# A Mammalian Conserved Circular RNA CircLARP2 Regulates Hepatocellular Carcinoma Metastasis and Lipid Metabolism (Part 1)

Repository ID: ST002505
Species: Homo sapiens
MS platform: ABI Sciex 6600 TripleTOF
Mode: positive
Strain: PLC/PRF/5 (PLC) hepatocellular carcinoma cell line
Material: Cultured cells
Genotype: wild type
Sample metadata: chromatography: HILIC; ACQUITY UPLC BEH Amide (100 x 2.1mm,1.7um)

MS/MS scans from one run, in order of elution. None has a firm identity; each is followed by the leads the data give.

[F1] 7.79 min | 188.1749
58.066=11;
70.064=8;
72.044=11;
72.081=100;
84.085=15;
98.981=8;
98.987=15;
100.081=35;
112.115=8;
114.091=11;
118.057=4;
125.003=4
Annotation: Tentatively N1-Acetylspermidine, CC(=O)NCCCNCCCCN or a related isomer (C9H21N3O, [M+H]+). Estimated probability 0.51.
Ranked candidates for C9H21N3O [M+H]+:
  N1-Acetylspermidine, CC(=O)NCCCNCCCCN 0.24
  N8-Acetylspermidine, CC(=O)NCCCCNCCCN 0.04
  something else 0.72
Annotated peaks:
  58.066: C3H8N+ loss of C6H14N2O
  70.064: C4H8N+ loss of C5H14N2O
  72.044: C3H6NO+ loss of C6H16N2
  72.081: C4H10N+ loss of C5H12N2O
  114.091: C6H12NO+ loss of C3H10N2

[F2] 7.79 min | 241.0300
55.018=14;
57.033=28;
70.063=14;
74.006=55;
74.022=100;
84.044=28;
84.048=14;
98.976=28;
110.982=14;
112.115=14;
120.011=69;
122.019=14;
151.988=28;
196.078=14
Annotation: The ion is C6H13N2O4S2+. Likely class: Carboxylic acids and derivatives. Estimated probability 0.93.
Annotated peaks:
  55.018: C3H3O+ loss of C3H10N2O3S2
  57.033: C3H5O+ loss of C3H8N2O3S2
  74.006: C2H4NS+ loss of C4H9NO4S
  84.044: C4H6NO+ loss of C2H7NO3S2
  98.976: H3O4S+ loss of C6H10N2S
  120.011: C3H6NO2S+ loss of C3H7NO2S

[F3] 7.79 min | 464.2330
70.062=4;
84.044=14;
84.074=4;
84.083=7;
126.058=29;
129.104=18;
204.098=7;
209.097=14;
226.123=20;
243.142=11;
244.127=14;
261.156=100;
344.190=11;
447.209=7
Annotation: Neutral losses: C8H13NO5 to 261.156. Fragments with one fitting formula: 84.044 C4H6NO+.

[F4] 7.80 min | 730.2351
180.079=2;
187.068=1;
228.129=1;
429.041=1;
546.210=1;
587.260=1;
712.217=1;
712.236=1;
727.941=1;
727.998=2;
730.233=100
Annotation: Ion formula probably C26H45NNaO21+. A better scan would help confirm this.

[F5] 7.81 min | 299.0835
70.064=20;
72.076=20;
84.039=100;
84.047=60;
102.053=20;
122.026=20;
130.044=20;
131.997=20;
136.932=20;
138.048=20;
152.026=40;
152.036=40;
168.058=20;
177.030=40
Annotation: The ion is C10H16N2NaO7+. This ion alone may not settle the call. Much of the strong signal is not assigned to this ion. The spectrum may be mixed.

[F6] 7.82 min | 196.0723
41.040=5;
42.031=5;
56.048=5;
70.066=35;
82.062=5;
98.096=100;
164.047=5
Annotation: Likely formula C6H14NO4P ([M+H]+, ion C6H15NO4P+). Estimated probability 0.78.
Annotated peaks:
  41.040: C3H5+ loss of C3H10NO4P
  70.066: C4H8N+ loss of C2H7O4P
  98.096: C6H12N+ loss of H3PO4
  164.047: C5H11NO3P+ loss of CH4O

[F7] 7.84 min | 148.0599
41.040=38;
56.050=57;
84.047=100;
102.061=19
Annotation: The ion is C5H10NO4+. Much of the strong signal is not assigned to this ion.

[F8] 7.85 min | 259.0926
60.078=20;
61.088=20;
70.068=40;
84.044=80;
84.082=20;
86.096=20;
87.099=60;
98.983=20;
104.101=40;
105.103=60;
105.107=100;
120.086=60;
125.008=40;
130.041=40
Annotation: The ion is C10H15N2O6+. This ion alone may not settle the call. Much of the strong signal is not assigned to this ion.

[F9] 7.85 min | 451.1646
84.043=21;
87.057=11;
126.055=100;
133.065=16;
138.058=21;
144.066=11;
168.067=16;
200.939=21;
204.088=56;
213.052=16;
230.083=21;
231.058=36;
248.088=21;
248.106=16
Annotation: Neutral losses: C8H13NO5 to 248.088. Fragments with one fitting formula: 144.066 C6H10NO3+. Tentative formulas, best first: C20H27N4O6S+ (score 0.10, explains 91%).

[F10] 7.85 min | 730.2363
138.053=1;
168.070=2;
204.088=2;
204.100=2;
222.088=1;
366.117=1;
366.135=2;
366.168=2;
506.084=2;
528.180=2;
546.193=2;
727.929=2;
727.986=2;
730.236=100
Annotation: Ion formula probably C26H45NNaO21+. Estimated probability 0.55.
Ranked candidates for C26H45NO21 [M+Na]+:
  CC(=O)NC(C=O)C(O)C(OC1OC(CO)C(O)C(OC2OC(CO)C(O)C(O)C2OC2OC(CO)C(O)C(O)C2O)C1O)C(O)CO 0.04
  CC(=O)NC1C(OC2C(O)C(CO)OC(OC3C(O)C(CO)OC(OC4C(CO)OC(O)C(O)C4O)C3O)C2O)OC(CO)C(O)C1O 0.04
  beta-GalpNAc-(1->3)-Galp-(1->4)-Galp-(1->4)-Glcp, CC(=O)NC1C(OC2C(O)C(CO)OC(OC3C(CO)OC(OC4C(CO)OC(O)C(O)C4O)C(O)C3O)C2O)OC(CO)C(O)C1O 0.03
  Man3GlcNAc, CC(=O)NC1C(O)OC(CO)C(OC2OC(COC3OC(CO)C(O)C(O)C3O)C(O)C(OC3OC(CO)C(O)C(O)C3O)C2O)C1O 0.03
  beta-GalpNAc-(1->3)-Galp-(1->3)-Galp-(1->3)-Glcp, CC(=O)NC1C(OC2C(O)C(CO)OC(OC3C(O)C(CO)OC(OC4C(O)C(O)OC(CO)C4O)C3O)C2O)OC(CO)C(O)C1O 0.03
  something else 0.83
Annotated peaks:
  138.053: C5H9NNaO2+
  204.088: C8H14NO5+
  506.084: C11H24NO21+
  730.236: precursor

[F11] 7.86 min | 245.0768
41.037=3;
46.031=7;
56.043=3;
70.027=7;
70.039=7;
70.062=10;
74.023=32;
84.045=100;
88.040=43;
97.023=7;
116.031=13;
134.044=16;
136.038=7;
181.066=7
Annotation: Ion formula probably C9H13N2O6+. Estimated probability 0.65.
Ranked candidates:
  PyroGlu-Asp, O=C(O)CC(NC(=O)C1CCC(=O)N1)C(=O)O as [M+H]+ 0.17
  Glutamylaspartate, NC(CCC(=O)NC(CC(=O)O)C(=O)O)C(=O)O as [M+H-H2O]+ 0.04
  something else 0.79
Annotated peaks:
  74.023: C2H4NO2+ loss of C7H9NO4
  84.045: C4H6NO+ loss of C5H7NO5
  88.040: C3H6NO2+ loss of C6H7NO4
  134.044: C4H8NO4+ loss of C5H5NO2

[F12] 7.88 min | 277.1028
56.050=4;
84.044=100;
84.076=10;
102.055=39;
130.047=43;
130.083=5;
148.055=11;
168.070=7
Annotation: Fragments with one fitting formula: 102.055 C4H8NO2+, 84.044 C4H6NO+.

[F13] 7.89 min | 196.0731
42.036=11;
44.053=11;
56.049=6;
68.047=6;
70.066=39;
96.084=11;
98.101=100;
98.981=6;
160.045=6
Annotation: Ion formula probably C6H15NO4P+. The call may need more than this one scan. Much of the strong signal is not assigned to this ion.

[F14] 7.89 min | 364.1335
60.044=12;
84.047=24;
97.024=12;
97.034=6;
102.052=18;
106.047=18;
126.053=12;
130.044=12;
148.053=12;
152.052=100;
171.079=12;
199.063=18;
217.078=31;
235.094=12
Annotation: Neutral losses: C5H7NO3 to 235.094. Fragments with one fitting formula: 60.044 C2H6NO+.

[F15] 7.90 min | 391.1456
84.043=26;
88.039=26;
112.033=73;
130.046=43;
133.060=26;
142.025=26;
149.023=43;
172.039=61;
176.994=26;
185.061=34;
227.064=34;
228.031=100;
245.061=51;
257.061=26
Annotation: Fragments with one fitting formula: 88.039 C3H6NO2+. The spectrum may be mixed.

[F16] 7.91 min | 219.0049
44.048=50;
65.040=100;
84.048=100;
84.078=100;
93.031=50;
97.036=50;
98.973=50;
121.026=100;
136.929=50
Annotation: Ion formula probably C7H8O6P+. The call may need more than this one scan. Much of the strong signal is not assigned to this ion.

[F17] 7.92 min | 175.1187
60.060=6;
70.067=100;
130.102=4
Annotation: The ion is C6H15N4O2+. A better scan would help confirm this. Much of the strong signal is not assigned to this ion.

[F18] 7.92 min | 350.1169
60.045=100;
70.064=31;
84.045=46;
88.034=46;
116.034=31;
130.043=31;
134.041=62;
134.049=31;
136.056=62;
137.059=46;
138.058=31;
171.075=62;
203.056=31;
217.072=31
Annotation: Tentative formulas, best first: C16H20N3O4S+ (score 0.71, explains 95%). The first would be C16H19N3O4S as [M+H]+. If C16H20N3O4S+: main product ions: 171.075 C7H11N2O3+, 138.058 C4H12NO2S+, 137.059 C8H9O2+, 130.043 C4H8N3S+, 116.034 C4H6NO3+, 84.045 C4H6NO+, 70.064 C4H8N+, 60.045 C2H6NO+.

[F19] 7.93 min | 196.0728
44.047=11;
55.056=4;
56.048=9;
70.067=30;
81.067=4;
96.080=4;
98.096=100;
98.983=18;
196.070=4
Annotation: Ion formula probably C6H15NO4P+. The call may need more than this one scan. Estimated probability 0.59.
Annotated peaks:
  96.080: C6H10N+ loss of H5O4P
  98.096: C6H12N+ loss of H3PO4
  98.983: H4O4P+ loss of C6H11N

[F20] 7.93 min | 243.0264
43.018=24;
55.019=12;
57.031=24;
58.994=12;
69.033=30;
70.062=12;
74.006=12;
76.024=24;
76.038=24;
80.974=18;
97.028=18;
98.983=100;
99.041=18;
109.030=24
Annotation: The ion is C6H12O8P+. A better scan would help confirm this.

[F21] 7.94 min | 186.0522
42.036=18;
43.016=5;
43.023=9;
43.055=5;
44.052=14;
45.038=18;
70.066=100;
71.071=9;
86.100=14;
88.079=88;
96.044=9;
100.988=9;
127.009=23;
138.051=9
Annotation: The ion is C4H13NO5P+. A better scan would help confirm this. Much of the strong signal is not assigned to this ion. The spectrum may be mixed.

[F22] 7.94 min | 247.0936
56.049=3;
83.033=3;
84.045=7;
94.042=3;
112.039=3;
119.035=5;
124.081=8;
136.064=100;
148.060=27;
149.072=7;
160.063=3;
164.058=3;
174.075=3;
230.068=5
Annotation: The ion is C10H11N6O2+. A better scan would help confirm this. Estimated probability 0.93.
Ranked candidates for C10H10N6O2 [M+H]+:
  Nc1ncnc2c1ncn2C1CCC(=O)NC1=O (in silico) 0.07
  O=C1CCC(C(=O)Nc2ncnc3nc[nH]c23)N1 (in silico) 0.05
  something else 0.88
Annotated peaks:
  84.045: C4H6NO+ loss of C6H5N5O
  119.035: C5H3N4+ loss of C5H8N2O2
  230.068: C10H8N5O2+ loss of NH3

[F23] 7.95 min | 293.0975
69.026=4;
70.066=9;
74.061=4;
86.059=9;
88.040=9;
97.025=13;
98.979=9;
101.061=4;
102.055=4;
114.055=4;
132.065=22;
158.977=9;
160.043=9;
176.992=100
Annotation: The ion is C10H17N2O8+. A better scan would help confirm this. The spectrum may be mixed.

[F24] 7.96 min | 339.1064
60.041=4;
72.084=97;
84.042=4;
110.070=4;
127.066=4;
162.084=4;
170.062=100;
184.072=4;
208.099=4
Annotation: [2M+H]+ of C4H12NO4P, probably Demanyl phosphate, CN(C)CCOP(=O)(O)O. Likely class: Organic phosphoric acids and derivatives. This ion alone may not settle the call. Estimated probability 0.73.
Annotated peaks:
  184.072: C5H15NO4P+ loss of C3H10NO4P

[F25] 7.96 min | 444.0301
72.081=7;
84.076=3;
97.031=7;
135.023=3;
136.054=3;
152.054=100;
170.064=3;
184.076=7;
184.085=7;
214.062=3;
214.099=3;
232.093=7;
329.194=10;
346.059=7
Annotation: Tentatively Guanosine diphosphate, Nc1nc(=O)c2ncn(C3OC(COP(=O)(O)OP(=O)(O)O)C(O)C3O)c2[nH]1 (C10H15N5O11P2, [M+H]+). Estimated probability 0.67.
Ranked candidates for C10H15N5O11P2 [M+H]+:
  Guanosine diphosphate, Nc1nc(=O)c2ncn(C3OC(COP(=O)(O)OP(=O)(O)O)C(O)C3O)c2[nH]1 0.67
  something else 0.33
Annotated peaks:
  72.081: C4H10N+

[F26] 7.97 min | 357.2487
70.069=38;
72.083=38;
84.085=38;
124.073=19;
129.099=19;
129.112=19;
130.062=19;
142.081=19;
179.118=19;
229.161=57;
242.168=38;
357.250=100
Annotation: Ion formula probably C17H33N4O4+. The call may need more than this one scan.

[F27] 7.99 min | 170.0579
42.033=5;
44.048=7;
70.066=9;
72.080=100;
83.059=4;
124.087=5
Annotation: [M+H]+ of C4H12NO4P, probably Demanyl phosphate, CN(C)CCOP(=O)(O)O. Estimated probability 0.79.
Ranked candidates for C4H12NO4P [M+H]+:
  Demanyl phosphate, CN(C)CCOP(=O)(O)O 0.79
  something else 0.21
Annotated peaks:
  42.033: C2H4N+ loss of C2H9O4P
  44.048: C2H6N+ loss of C2H7O4P
  70.066: C4H8N+ loss of H5O4P
  72.080: C4H10N+ from *CCN(C)C

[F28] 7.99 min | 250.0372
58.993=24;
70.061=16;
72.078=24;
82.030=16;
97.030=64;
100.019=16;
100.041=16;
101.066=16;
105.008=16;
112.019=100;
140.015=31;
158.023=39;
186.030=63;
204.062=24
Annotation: Likely formula C8H11NO6S ([M+H]+, ion C8H12NO6S+). Likely class: Carboxylic acids and derivatives. A better scan would help confirm this. Estimated probability 0.75. The spectrum may be mixed.
Annotated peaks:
  82.030: C4H4NO+ loss of C4H8O5S
  97.030: C5H5O2+ loss of C3H7NO4S

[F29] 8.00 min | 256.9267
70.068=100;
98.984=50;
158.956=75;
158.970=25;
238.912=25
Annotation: Likely inorganic or metal-containing ion. Estimated probability 0.65.
